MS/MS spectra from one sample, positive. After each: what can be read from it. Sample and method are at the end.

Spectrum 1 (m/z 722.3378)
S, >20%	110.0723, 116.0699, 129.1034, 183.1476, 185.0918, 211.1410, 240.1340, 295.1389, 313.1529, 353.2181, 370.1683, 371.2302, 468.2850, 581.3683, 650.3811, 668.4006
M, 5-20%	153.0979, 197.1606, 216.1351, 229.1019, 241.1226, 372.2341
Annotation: Best ion formula, uncertain: C35H49N5NaO10+. Another ion of the same compound would help confirm this. Estimated probability 0.65. Retention time: 3.4 min.

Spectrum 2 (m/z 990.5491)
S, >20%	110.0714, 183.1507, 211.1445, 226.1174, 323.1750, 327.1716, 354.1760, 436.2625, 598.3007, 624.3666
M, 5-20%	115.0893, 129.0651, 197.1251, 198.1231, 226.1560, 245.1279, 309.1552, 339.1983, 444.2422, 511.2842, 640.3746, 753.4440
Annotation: Low-mass fragments fit 129.0651 C5H9N2O2+. Retention time: 5.0 min.

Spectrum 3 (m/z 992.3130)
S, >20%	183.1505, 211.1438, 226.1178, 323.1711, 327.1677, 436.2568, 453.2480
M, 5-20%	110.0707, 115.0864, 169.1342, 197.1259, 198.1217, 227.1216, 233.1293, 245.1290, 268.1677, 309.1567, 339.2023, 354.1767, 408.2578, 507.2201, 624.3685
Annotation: Low-mass fragments fit 169.1342 C9H17N2O+, 115.0864 C5H11N2O+, 110.0707 C5H8N3+. Possible markers: 110.0707 (histidine immonium). Retention time: 5.1 min.

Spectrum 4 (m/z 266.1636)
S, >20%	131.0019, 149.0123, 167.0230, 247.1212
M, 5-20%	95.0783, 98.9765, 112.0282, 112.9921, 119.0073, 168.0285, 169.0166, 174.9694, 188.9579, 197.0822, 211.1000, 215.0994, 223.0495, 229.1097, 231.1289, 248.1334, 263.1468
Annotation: Reads as calcium adduct ion (CaC10H28NO4+). Estimated probability 0.52. Retention time: 5.6 min.

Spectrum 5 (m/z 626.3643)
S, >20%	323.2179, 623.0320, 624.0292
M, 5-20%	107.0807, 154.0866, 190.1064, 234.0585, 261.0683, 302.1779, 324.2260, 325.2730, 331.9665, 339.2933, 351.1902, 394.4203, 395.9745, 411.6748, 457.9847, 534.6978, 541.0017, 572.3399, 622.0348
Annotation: Low-mass fragments fit 154.0866 C8H12NO2+, 107.0807 C3H11N2O2+. Retention time: 6.7 min.

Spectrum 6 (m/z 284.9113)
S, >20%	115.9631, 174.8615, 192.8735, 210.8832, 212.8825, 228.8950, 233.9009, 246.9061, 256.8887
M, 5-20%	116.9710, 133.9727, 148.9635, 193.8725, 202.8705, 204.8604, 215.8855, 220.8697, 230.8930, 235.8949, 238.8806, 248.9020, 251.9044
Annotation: Likely inorganic or metal-containing ion. Estimated probability 0.80. Retention time: 10.5 min.

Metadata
Organism or sample type: Homo sapiens
Acquired on: maXis
Study design: Untargeted LC-MS/MS metabolomics of human breast milk samples from healthy donors, extracted with methanol-water and run in plates alongside solvent blanks. The deposit is a sample collection without an intervention or group comparison.
Extract: methanol-water (4:1)
Method: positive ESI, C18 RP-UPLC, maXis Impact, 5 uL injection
Material: breast milk
Clinical group: healthy
Tags: breast milk, GNPS, SEED CMI
Accession: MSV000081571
